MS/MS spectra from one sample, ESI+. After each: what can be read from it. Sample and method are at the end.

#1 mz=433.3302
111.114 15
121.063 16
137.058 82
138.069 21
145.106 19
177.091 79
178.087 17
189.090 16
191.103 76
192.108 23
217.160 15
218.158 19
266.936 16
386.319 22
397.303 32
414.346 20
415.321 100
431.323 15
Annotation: Main product ions: 415.321 C27H43O3+, 137.058 C8H9O2+. Composition C27H45O4+; not identified further. Observed at 598 s.

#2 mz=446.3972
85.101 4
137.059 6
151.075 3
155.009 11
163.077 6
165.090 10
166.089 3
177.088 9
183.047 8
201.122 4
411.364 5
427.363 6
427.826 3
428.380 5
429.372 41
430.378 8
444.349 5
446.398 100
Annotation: Peaks explained: 429.372 C29H49O2+, 165.090 C10H13O2+, 151.075 C9H11O2+, 137.059 C8H9O2+, 85.101 C6H13+. Composition C29H52NO2+; not identified further. Observed at 609 s.

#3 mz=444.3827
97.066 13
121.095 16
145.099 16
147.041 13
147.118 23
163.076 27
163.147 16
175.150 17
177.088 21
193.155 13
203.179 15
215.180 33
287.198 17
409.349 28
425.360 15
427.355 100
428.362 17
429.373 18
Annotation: Losses from the precursor: NH3 to 427.355. Peaks explained: 427.355 C29H47O2+, 287.198 C19H27O2+, 145.099 C11H13+. Ion formula probably C29H50NO2+. Observed at 599 s.

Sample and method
Source: Mus musculus
Acquired on: maXis
Run details: genotype: wild type; antibiotics: none; material: feces; extract: ethanol-water (9:1); time: 6 months; method: reverse phase C18, ESI positive, maXis Impact HD; treatment: normal chow diet; strain: C57Bl/6
Title: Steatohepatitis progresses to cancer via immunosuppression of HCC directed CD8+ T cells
